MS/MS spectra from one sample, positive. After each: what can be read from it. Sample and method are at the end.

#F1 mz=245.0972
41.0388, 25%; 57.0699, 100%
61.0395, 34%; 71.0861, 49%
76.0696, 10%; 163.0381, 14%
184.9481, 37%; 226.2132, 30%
By mass alone: 57.0699 C4H9+, 41.0388 C3H5+. No confident formula. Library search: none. Elutes at 1530 s. Energy setting: 20.

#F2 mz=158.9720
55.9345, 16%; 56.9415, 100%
Reads as inorganic or metal-containing ion. This scan alone may not settle the call. Elutes at 1530 s. Energy setting: 20.

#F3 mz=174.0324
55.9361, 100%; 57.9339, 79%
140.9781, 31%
Ion formula probably C5H8N3O2S+. Some main peaks are unassigned, so the spectrum may be mixed. Elutes at 1532 s. Energy setting: 20.

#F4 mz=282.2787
41.0375, 21% C3H5+; 43.0541, 33% C3H7+
45.0333, 73% C2H5O+; 55.0541, 100% C4H7+
57.0699, 38% C4H9+; 117.9334, 13%
121.0991, 11%; 133.0843, 13%
138.9865, 11%; 189.1617, 16%
Ion formula probably C18H36NO+. Elutes at 1533 s. Energy setting: 20.

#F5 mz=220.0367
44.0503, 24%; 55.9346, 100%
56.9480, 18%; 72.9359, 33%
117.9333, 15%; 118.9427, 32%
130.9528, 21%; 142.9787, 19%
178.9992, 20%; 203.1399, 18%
Reads as inorganic or metal-containing ion. Elutes at 1534 s. Energy setting: 20.

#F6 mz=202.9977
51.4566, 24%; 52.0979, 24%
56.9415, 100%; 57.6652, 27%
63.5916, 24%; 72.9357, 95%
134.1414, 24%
Reads as inorganic or metal-containing ion. This scan alone may not settle the call. Elutes at 1535 s. Energy setting: 20.

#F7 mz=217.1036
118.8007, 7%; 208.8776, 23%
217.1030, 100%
Reads as inorganic or metal-containing ion. This scan alone may not settle the call. Elutes at 1535 s. Energy setting: 20.

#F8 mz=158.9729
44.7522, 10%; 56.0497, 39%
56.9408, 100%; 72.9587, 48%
Reads as inorganic or metal-containing ion. This scan alone may not settle the call. Elutes at 1535 s. Energy setting: 20.

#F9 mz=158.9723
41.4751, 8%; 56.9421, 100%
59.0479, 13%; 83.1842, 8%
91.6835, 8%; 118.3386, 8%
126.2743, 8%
Reads as inorganic or metal-containing ion. This scan alone may not settle the call. Elutes at 1536 s. Energy setting: 20.

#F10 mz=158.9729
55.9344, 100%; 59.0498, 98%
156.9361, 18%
Reads as inorganic or metal-containing ion. This scan alone may not settle the call. Elutes at 1537 s. Energy setting: 20.

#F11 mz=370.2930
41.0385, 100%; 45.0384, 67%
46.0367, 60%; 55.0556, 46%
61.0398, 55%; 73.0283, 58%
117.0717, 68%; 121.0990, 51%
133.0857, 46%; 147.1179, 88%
Ion formula probably C21H40NO4+. Some main peaks are unassigned, so the spectrum may be mixed. The spectrum may be mixed. Elutes at 1541 s. Energy setting: 20.

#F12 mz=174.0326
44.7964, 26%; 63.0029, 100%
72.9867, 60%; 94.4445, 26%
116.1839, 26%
Reads as inorganic or metal-containing ion. This scan alone may not settle the call. Elutes at 1542 s. Energy setting: 20.

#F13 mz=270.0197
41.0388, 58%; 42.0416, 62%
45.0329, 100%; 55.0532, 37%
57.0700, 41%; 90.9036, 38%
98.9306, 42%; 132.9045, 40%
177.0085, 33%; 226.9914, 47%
By mass alone: 57.0700 C4H9+, 45.0329 C2H5O+, 41.0388 C3H5+. No confident formula. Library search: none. Elutes at 1542 s. Energy setting: 20.

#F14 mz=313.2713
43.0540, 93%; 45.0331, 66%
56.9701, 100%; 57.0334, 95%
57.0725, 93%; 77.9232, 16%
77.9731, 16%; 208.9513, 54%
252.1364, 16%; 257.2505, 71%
Ion formula probably C19H37O3+. This scan alone may not settle the call. Some main peaks are unassigned, so the spectrum may be mixed. Elutes at 1543 s. Energy setting: 20.

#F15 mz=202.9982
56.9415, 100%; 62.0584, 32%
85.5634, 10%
Reads as inorganic or metal-containing ion. This scan alone may not settle the call. Elutes at 1544 s. Energy setting: 20.

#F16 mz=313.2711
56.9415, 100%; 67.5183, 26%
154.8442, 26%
Ion formula probably C19H37O3+. This scan alone may not settle the call. Some main peaks are unassigned, so the spectrum may be mixed. Elutes at 1545 s. Energy setting: 20.

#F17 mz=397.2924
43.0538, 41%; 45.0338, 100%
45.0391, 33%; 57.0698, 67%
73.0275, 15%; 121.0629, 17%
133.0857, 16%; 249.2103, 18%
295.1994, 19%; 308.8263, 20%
Candidate ion formulas, none certain: C23H41O5+ 0.58. Top candidate: [M+H]+ of C23H40O5. Under C23H41O5+: fragment formulas: 73.0275 C3H5O2+, 57.0698 C4H9+, 45.0338 C2H5O+, 43.0538 C3H7+. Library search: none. Elutes at 1545 s. Energy setting: 20.

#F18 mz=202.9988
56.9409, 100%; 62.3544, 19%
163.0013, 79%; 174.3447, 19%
Reads as inorganic or metal-containing ion. This scan alone may not settle the call. Elutes at 1546 s. Energy setting: 20.

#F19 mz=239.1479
45.0333, 100% C2H5O+ (C8H18O5 lost); 161.0524, 22%
163.9792, 7%
C10H23O6+; most likely C10H22O6 as [M+H]+. No structure assigned. This scan alone may not settle the call. Elutes at 1548 s. Energy setting: 20.
Candidates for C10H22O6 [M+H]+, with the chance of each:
  pentaethylene glycol, OCCOCCOCCOCCOCCO (0.27)
  not listed (0.73)

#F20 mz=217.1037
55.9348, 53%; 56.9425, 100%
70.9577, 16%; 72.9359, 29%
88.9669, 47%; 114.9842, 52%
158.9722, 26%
Reads as inorganic or metal-containing ion. Elutes at 1548 s. Energy setting: 20.

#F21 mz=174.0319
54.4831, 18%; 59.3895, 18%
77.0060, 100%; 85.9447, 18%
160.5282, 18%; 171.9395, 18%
Reads as inorganic or metal-containing ion. This scan alone may not settle the call. Elutes at 1548 s. Energy setting: 20.

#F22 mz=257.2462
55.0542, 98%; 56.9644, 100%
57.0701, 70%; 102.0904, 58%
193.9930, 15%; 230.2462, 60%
Ion formula probably C16H33O2+. Some main peaks are unassigned, so the spectrum may be mixed. Elutes at 1549 s. Energy setting: 20.

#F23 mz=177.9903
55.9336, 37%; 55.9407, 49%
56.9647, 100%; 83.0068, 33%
Reads as inorganic or metal-containing ion. Elutes at 1550 s. Energy setting: 20.

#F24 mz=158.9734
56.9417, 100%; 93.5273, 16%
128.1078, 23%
Reads as iron adduct ion (FeC4H7O3+). This scan alone may not settle the call. Elutes at 1551 s. Energy setting: 20.

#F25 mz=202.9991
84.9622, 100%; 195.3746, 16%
Reads as inorganic or metal-containing ion. This scan alone may not settle the call. Elutes at 1551 s. Energy setting: 20.

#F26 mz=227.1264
41.0391, 100% C3H5+ (C9H14O4 lost); 64.6994, 16%
Ion formula probably C12H19O4+. This scan alone may not settle the call. Elutes at 1552 s. Energy setting: 20.
Candidates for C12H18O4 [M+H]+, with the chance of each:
  Dibutyl squarate, CCCCOc1c(OCCCC)c(=O)c1=O (0.13)
  not listed (0.87)

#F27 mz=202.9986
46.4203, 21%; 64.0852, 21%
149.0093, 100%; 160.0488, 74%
Reads as inorganic or metal-containing ion. This scan alone may not settle the call. Elutes at 1552 s. Energy setting: 20.

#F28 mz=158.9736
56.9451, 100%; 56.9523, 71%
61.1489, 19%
Reads as iron adduct ion (FeC4H7O3+). This scan alone may not settle the call. Elutes at 1554 s. Energy setting: 20.

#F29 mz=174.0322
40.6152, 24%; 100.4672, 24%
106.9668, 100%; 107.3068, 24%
Reads as inorganic or metal-containing ion. This scan alone may not settle the call. Elutes at 1555 s. Energy setting: 20.

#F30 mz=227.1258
53.0382, 100% C4H5+ (C8H14O4 lost); 145.0340, 22%
146.7502, 22%
Ion formula probably C12H19O4+. This scan alone may not settle the call. Elutes at 1555 s. Energy setting: 20.
Candidates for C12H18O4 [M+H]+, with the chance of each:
  Dibutyl squarate, CCCCOc1c(OCCCC)c(=O)c1=O (0.13)
  not listed (0.87)

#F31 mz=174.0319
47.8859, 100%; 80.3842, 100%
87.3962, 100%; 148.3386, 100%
Reads as inorganic or metal-containing ion. This scan alone may not settle the call. Elutes at 1556 s. Energy setting: 20.

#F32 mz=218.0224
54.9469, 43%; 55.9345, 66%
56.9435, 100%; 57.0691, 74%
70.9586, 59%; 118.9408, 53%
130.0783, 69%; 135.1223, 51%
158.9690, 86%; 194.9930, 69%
Reads as inorganic or metal-containing ion. Elutes at 1556 s. Energy setting: 20.

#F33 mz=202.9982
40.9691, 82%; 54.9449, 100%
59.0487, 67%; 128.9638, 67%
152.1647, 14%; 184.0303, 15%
Reads as inorganic or metal-containing ion. Elutes at 1559 s. Energy setting: 20.

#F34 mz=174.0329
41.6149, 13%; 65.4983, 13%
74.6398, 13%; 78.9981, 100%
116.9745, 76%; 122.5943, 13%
Reads as inorganic or metal-containing ion. This scan alone may not settle the call. Elutes at 1560 s. Energy setting: 20.

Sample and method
Organism: Homo sapiens
MS platform: Bruker TIMS tof MS
Extract: FASP residue (concentrate)
Material: urine
Run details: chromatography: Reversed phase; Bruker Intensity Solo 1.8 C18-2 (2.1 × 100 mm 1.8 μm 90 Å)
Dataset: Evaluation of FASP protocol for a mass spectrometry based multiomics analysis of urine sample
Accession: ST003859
